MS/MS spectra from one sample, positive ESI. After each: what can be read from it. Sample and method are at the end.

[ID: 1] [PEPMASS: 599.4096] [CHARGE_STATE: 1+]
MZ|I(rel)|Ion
203.143|11.85|C14H19O+
204.990|18.29|
211.148|7.37|C16H19+
221.153|100.00|C14H21O2+
247.169|9.53|C16H23O2+
284.067|10.91|
299.200|17.19|C20H27O2+
347.239|5.83|
365.247|11.02|C25H33O2+
373.251|7.43|
389.479|5.39|
391.262|41.65|C27H35O2+
401.282|7.92|
419.294|20.90|C29H39O2+
427.282|22.92|
441.296|7.58|
453.298|5.83|
507.346|66.85|C33H47O4+ (loss of C7H8)
525.334|7.04|
543.344|8.73|
563.386|12.01|
599.408|16.19|C40H55O4+ (precursor)
ID: Tentative composition C40H55O4+. Likely class: Prenol lipids. Elutes at 858 s.

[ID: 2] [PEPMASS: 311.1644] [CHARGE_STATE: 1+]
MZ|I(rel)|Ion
82.007|4.59|
135.044|100.00|C8H7O2+
161.096|38.53|C11H13O+
161.210|5.33|
204.907|4.93|
204.983|7.50|
204.992|24.54|
205.077|5.81|
284.067|14.01|
ID: [M+H]+ of C20H22O3; a weak lead is Avobenzone, COc1ccc(C(=O)CC(=O)c2ccc(C(C)(C)C)cc2)cc1 or something close to it. Likely class: Linear 1,3-diarylpropanoids. This scan alone may not settle the call. Elutes at 859 s.
Possible structures for C20H22O3 [M+H]+ (probability): Avobenzone, COc1ccc(C(=O)CC(=O)c2ccc(C(C)(C)C)cc2)cc1: 0.39; other: 0.61

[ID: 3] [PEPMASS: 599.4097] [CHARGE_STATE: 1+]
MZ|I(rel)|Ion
203.143|11.49|C14H19O+
204.911|7.24|
204.996|33.28|
205.008|6.16|
205.080|6.63|
221.153|100.00|C14H21O2+
247.169|9.29|C16H23O2+
251.883|7.16|
274.281|7.72|
284.066|17.60|
287.200|6.35|C19H27O2+
299.200|18.30|C20H27O2+
365.247|7.85|C25H33O2+
389.452|10.38|
389.479|8.57|
391.265|40.55|
419.294|14.67|C29H39O2+
427.284|23.77|C27H39O4+
472.492|7.05|
507.346|67.09|C33H47O4+ (loss of C7H8)
525.335|6.56|C36H45O3+ (loss of C4H10O)
563.385|12.27|
ID: Tentative composition C40H55O4+. Elutes at 860 s.

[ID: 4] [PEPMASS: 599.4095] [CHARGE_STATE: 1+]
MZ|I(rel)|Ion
184.937|7.21|
203.145|7.35|
204.989|47.07|
205.074|6.73|
221.154|27.12|C14H21O2+
223.882|7.13|
249.906|7.85|
251.901|8.94|
254.164|6.48|
284.067|25.17|
312.229|6.23|
320.835|6.62|
335.054|6.63|
370.232|6.49|
389.421|7.20|
389.453|15.23|
391.284|42.41|C24H39O4+
443.797|7.44|
463.500|7.18|
472.477|8.54|
507.347|100.00|C33H47O4+ (loss of C7H8)
537.569|8.24|
ID: Tentative composition C40H55O4+. Elutes at 889 s.

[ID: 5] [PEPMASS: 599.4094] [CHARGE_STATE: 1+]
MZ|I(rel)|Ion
204.981|5.17|
204.990|21.68|
205.004|4.68|
221.153|24.60|C14H21O2+
270.704|4.08|
284.067|11.05|
373.272|4.94|
389.477|7.68|
391.283|16.02|C24H39O4+
472.422|5.16|
507.346|100.00|C33H47O4+ (loss of C7H8)
ID: Tentative composition C40H55O4+. This spectrum alone may not be enough to confirm it. Elutes at 902 s.

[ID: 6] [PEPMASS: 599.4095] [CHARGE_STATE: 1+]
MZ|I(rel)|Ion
197.028|4.02|
204.908|6.30|
204.983|7.88|
204.993|27.71|
205.010|6.79|
205.078|6.30|
221.155|37.26|
249.869|6.06|
259.943|4.40|
282.707|4.43|
284.069|16.11|
309.185|4.09|C21H25O2+
373.257|5.09|
373.856|4.53|
389.458|10.24|
391.284|27.39|C24H39O4+
418.468|8.06|
427.281|4.90|
472.409|6.52|
503.705|4.35|
507.348|100.00|C33H47O4+ (loss of C7H8)
508.430|4.38|
ID: Tentative composition C40H55O4+. Likely class: Prenol lipids. Elutes at 907 s.

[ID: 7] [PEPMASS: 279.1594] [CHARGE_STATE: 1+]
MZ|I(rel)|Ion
67.978|6.62|
89.927|9.33|
96.968|7.40|
101.931|6.38|
106.065|7.12|
125.850|8.19|
149.023|100.00|C8H5O3+
158.167|6.86|
185.848|7.04|
193.882|8.07|
201.257|8.09|
204.904|9.11|
204.989|55.62|
222.123|7.17|
228.967|8.43|
240.172|7.54|
ID: C16H23O4+; most likely C16H22O4 as [M+H]+. No structure assigned. Likely class: Benzene and substituted derivatives. Elutes at 934 s.
Possible structures for C16H22O4 [M+H]+ (probability): Diisobutyl phthalate, CC(C)COC(=O)c1ccccc1C(=O)OCC(C)C: 0.09; Octyl hydrogen phthalate, CCCCCCCCOC(=O)c1ccccc1C(=O)O: 0.03; other: 0.88

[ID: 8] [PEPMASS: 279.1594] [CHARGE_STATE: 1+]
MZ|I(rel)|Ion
73.005|7.93|
103.038|6.35|
131.115|5.45|
149.024|100.00|C8H5O3+
162.003|5.63|
173.030|7.01|
174.903|7.49|
184.216|6.27|
199.043|9.69|
204.911|9.66|
204.996|49.56|
205.086|7.51|C12H13O3+ (loss of C4H10O)
209.218|6.34|
209.992|8.63|
231.138|6.62|C15H19O2+ (loss of CH4O2)
251.914|9.30|
251.934|6.40|
264.839|6.91|
265.322|6.85|
273.710|7.39|
ID: [M+H]+ of C16H22O4; a weak lead is Dibutyl phthalate, CCCCOC(=O)c1ccccc1C(=O)OCCCC or something close to it. Likely class: Benzene and substituted derivatives. Elutes at 942 s.
Possible structures for C16H22O4 [M+H]+ (probability): Dibutyl phthalate, CCCCOC(=O)c1ccccc1C(=O)OCCCC: 0.43; Butyl isobutyl phthalate, CCCCOC(=O)c1ccccc1C(=O)OCC(C)C: 0.05; Diisobutyl phthalate, CC(C)COC(=O)c1ccccc1C(=O)OCC(C)C: 0.04; other: 0.48

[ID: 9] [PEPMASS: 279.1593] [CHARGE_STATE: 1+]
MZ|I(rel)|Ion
80.939|4.75|
85.086|6.07|
134.871|5.67|
143.822|7.68|
149.023|100.00|C8H5O3+
149.197|5.71|
158.838|6.34|
159.176|5.83|
165.127|5.95|C11H17O+
183.820|5.87|
199.030|6.57|
201.066|7.69|
204.902|9.87|
204.987|49.34|
205.072|10.28|
205.085|5.99|
251.905|6.63|
274.272|8.60|
ID: [M+H]+ of C16H22O4; a weak lead is Dibutyl phthalate, CCCCOC(=O)c1ccccc1C(=O)OCCCC or something close to it. Likely class: Benzene and substituted derivatives. Elutes at 947 s.
Possible structures for C16H22O4 [M+H]+ (probability): Dibutyl phthalate, CCCCOC(=O)c1ccccc1C(=O)OCCCC: 0.34; Butyl isobutyl phthalate, CCCCOC(=O)c1ccccc1C(=O)OCC(C)C: 0.06; Diisobutyl phthalate, CC(C)COC(=O)c1ccccc1C(=O)OCC(C)C: 0.05; other: 0.55

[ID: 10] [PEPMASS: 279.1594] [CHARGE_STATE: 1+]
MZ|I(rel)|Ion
77.942|4.30|
82.909|4.46|
133.924|4.68|
149.023|100.00|C8H5O3+
165.009|4.17|
171.217|4.22|
195.088|9.55|
204.903|6.34|
204.989|32.20|
205.074|6.31|
205.086|6.20|C12H13O3+ (loss of C4H10O)
220.059|4.31|
243.194|4.18|
249.905|4.84|
273.320|5.22|
274.271|6.81|
ID: [M+H]+ of C16H22O4; a weak lead is Dibutyl phthalate, CCCCOC(=O)c1ccccc1C(=O)OCCCC or something close to it. Likely class: Benzene and substituted derivatives. Elutes at 950 s.
Possible structures for C16H22O4 [M+H]+ (probability): Dibutyl phthalate, CCCCOC(=O)c1ccccc1C(=O)OCCCC: 0.34; Butyl isobutyl phthalate, CCCCOC(=O)c1ccccc1C(=O)OCC(C)C: 0.06; Diisobutyl phthalate, CC(C)COC(=O)c1ccccc1C(=O)OCC(C)C: 0.03; other: 0.57

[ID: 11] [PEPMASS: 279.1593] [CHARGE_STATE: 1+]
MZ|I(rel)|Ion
91.107|4.54|
102.090|4.38|
142.832|4.14|
149.023|100.00|C8H5O3+
149.051|4.15|
195.087|4.69|
197.159|4.01|
198.125|4.32|
204.905|5.50|
204.991|29.25|
205.077|5.27|
244.000|4.17|
249.901|4.48|
251.903|4.88|
ID: C16H23O4+; most likely C16H22O4 as [M+H]+. No structure assigned. Likely class: Benzene and substituted derivatives. Elutes at 955 s.

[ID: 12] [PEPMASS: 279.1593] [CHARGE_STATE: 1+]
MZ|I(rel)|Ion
119.029|4.09|
149.023|100.00|C8H5O3+
178.917|4.47|
199.037|4.05|
204.908|6.37|
204.993|27.71|
205.086|5.65|C12H13O3+ (loss of C4H10O)
223.120|4.09|
249.899|5.59|
ID: [M+H]+ of C16H22O4; a weak lead is Dibutyl phthalate, CCCCOC(=O)c1ccccc1C(=O)OCCCC or something close to it. Likely class: Benzene and substituted derivatives. Elutes at 958 s.
Possible structures for C16H22O4 [M+H]+ (probability): Dibutyl phthalate, CCCCOC(=O)c1ccccc1C(=O)OCCCC: 0.34; Butyl isobutyl phthalate, CCCCOC(=O)c1ccccc1C(=O)OCC(C)C: 0.07; Diisobutyl phthalate, CC(C)COC(=O)c1ccccc1C(=O)OCC(C)C: 0.03; other: 0.56

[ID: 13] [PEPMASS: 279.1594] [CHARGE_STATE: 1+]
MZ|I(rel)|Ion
83.977|6.21|
105.849|6.08|
125.855|7.37|
140.963|7.57|
149.023|100.00|C8H5O3+
149.190|5.67|
167.127|7.21|
170.159|6.29|
193.182|6.48|
195.086|9.14|
199.041|9.13|
204.907|8.53|
204.992|51.66|
205.077|9.54|
205.086|9.81|C12H13O3+ (loss of C4H10O)
209.211|5.96|
222.832|7.32|
224.948|7.09|
249.885|7.81|
251.911|7.93|
256.301|6.77|
261.091|5.39|
ID: [M+H]+ of C16H22O4; a weak lead is Dibutyl phthalate, CCCCOC(=O)c1ccccc1C(=O)OCCCC or something close to it. Likely class: Benzene and substituted derivatives. Elutes at 961 s.
Possible structures for C16H22O4 [M+H]+ (probability): Dibutyl phthalate, CCCCOC(=O)c1ccccc1C(=O)OCCCC: 0.43; Butyl isobutyl phthalate, CCCCOC(=O)c1ccccc1C(=O)OCC(C)C: 0.05; Diisobutyl phthalate, CC(C)COC(=O)c1ccccc1C(=O)OCC(C)C: 0.04; other: 0.48

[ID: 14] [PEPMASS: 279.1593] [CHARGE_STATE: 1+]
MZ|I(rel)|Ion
71.017|4.72|
95.032|4.80|
100.904|4.45|
123.143|4.70|
143.823|4.03|
149.023|100.00|C8H5O3+
196.003|5.10|
204.907|7.95|
204.981|5.82|
204.993|37.77|
205.086|8.19|C12H13O3+ (loss of C4H10O)
249.903|6.17|
251.909|6.79|
256.897|5.29|
ID: [M+H]+ of C16H22O4; a weak lead is Dibutyl phthalate, CCCCOC(=O)c1ccccc1C(=O)OCCCC or something close to it. Likely class: Benzene and substituted derivatives. Elutes at 963 s.
Possible structures for C16H22O4 [M+H]+ (probability): Dibutyl phthalate, CCCCOC(=O)c1ccccc1C(=O)OCCCC: 0.35; Butyl isobutyl phthalate, CCCCOC(=O)c1ccccc1C(=O)OCC(C)C: 0.07; Diisobutyl phthalate, CC(C)COC(=O)c1ccccc1C(=O)OCC(C)C: 0.03; other: 0.55

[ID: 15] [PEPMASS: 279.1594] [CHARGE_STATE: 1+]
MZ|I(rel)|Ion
67.053|4.90|
95.901|5.66|
98.926|5.41|
114.912|6.23|
125.852|7.52|
138.018|6.72|
149.023|100.00|C8H5O3+
163.151|5.50|
176.838|6.71|
195.087|6.57|
202.049|5.67|
204.907|9.64|
204.992|43.51|
205.075|5.76|
205.086|9.07|C12H13O3+ (loss of C4H10O)
209.265|5.29|
226.192|5.38|
247.826|5.84|
250.040|5.13|
251.835|5.12|
273.223|5.11|
ID: [M+H]+ of C16H22O4; a weak lead is Dibutyl phthalate, CCCCOC(=O)c1ccccc1C(=O)OCCCC or something close to it. Likely class: Benzene and substituted derivatives. Elutes at 969 s.
Possible structures for C16H22O4 [M+H]+ (probability): Dibutyl phthalate, CCCCOC(=O)c1ccccc1C(=O)OCCCC: 0.34; Butyl isobutyl phthalate, CCCCOC(=O)c1ccccc1C(=O)OCC(C)C: 0.06; Diisobutyl phthalate, CC(C)COC(=O)c1ccccc1C(=O)OCC(C)C: 0.04; other: 0.56

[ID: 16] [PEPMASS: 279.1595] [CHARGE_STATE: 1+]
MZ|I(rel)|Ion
95.931|6.98|
104.999|6.59|
118.887|5.80|
126.914|6.74|
135.094|5.52|
141.865|5.23|
149.023|100.00|C8H5O3+
152.969|6.09|
186.004|6.23|
193.165|6.58|
204.994|49.46|
224.994|6.78|
227.968|7.74|
243.211|7.33|
247.925|5.56|
249.906|8.87|
251.832|8.16|
264.251|7.71|
ID: C16H23O4+; most likely C16H22O4 as [M+H]+. No structure assigned. Likely class: Benzene and substituted derivatives. Elutes at 972 s.
Possible structures for C16H22O4 [M+H]+ (probability): Diisobutyl phthalate, CC(C)COC(=O)c1ccccc1C(=O)OCC(C)C: 0.07; Octyl hydrogen phthalate, CCCCCCCCOC(=O)c1ccccc1C(=O)O: 0.03; other: 0.90

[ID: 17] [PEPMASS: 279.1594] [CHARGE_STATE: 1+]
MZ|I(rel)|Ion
70.881|6.06|
132.945|5.73|
140.149|6.05|
149.024|100.00|C8H5O3+
152.864|6.25|
157.171|6.14|
179.017|6.37|
179.914|7.33|
195.019|6.71|
195.088|10.52|
204.990|47.49|
205.076|12.01|
205.087|11.35|C12H13O3+ (loss of C4H10O)
214.873|7.50|
227.976|5.99|
249.895|6.93|
251.910|7.96|
262.775|7.35|
264.965|7.69|
ID: [M+H]+ of C16H22O4; a weak lead is Dibutyl phthalate, CCCCOC(=O)c1ccccc1C(=O)OCCCC or something close to it. Likely class: Benzene and substituted derivatives. Elutes at 975 s.
Possible structures for C16H22O4 [M+H]+ (probability): Dibutyl phthalate, CCCCOC(=O)c1ccccc1C(=O)OCCCC: 0.43; Butyl isobutyl phthalate, CCCCOC(=O)c1ccccc1C(=O)OCC(C)C: 0.04; Diisobutyl phthalate, CC(C)COC(=O)c1ccccc1C(=O)OCC(C)C: 0.03; other: 0.50

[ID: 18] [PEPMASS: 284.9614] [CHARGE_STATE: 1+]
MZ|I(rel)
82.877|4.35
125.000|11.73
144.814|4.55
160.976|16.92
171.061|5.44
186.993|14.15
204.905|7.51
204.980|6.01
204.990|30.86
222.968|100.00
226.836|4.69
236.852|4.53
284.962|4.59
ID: Likely Tris(2-chloroethyl) phosphate, O=P(OCCCl)(OCCCl)OCCCl (C6H12Cl3O4P, [M+H]+). Likely class: Organic phosphoric acids and derivatives. This scan alone may not settle the call. Elutes at 1004 s.
Possible structures for C6H12Cl3O4P [M+H]+ (probability): Tris(2-chloroethyl) phosphate, O=P(OCCCl)(OCCCl)OCCCl: 0.87; other: 0.13

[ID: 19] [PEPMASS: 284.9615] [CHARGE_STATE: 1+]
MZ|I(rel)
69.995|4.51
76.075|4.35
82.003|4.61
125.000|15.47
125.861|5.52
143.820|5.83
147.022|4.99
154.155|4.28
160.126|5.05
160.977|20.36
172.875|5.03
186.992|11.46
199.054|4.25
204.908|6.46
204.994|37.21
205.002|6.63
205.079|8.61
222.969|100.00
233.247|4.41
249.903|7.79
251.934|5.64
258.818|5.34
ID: Ion formula C6H13Cl3O4P+; adduct and structure open. This scan alone may not settle the call. Elutes at 1008 s.

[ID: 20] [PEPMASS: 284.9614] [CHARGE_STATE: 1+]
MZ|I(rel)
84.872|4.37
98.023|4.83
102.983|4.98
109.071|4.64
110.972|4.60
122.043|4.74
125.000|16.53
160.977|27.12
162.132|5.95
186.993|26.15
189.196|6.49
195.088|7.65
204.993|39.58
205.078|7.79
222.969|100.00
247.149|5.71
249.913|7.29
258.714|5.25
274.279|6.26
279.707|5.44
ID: Ion formula C6H13Cl3O4P+; adduct and structure open. This scan alone may not settle the call. Elutes at 1016 s.

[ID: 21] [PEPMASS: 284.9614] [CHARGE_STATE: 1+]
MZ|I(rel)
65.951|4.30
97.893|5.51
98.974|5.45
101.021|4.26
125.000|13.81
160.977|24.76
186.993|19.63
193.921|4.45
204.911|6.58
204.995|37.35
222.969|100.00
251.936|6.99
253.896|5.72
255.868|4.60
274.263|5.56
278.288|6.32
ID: Ion formula C6H13Cl3O4P+; adduct and structure open. Elutes at 1021 s.

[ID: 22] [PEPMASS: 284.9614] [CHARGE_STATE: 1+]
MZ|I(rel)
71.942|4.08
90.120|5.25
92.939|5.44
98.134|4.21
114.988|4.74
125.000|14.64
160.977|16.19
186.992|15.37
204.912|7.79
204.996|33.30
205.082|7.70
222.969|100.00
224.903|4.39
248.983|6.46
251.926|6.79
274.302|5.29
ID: Likely Tris(2-chloroethyl) phosphate, O=P(OCCCl)(OCCCl)OCCCl or a close isomer (C6H12Cl3O4P, [M+H]+). Likely class: Organic phosphoric acids and derivatives. Elutes at 1024 s.
Possible structures for C6H12Cl3O4P [M+H]+ (probability): Tris(2-chloroethyl) phosphate, O=P(OCCCl)(OCCCl)OCCCl: 0.45; other: 0.55

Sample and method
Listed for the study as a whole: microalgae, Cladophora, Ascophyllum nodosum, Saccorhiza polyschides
Acquired on: LTQ Orbitrap
Strain: CCAP 849-6
Extract: ethyl acetate
Material: microalgal culture extract
Data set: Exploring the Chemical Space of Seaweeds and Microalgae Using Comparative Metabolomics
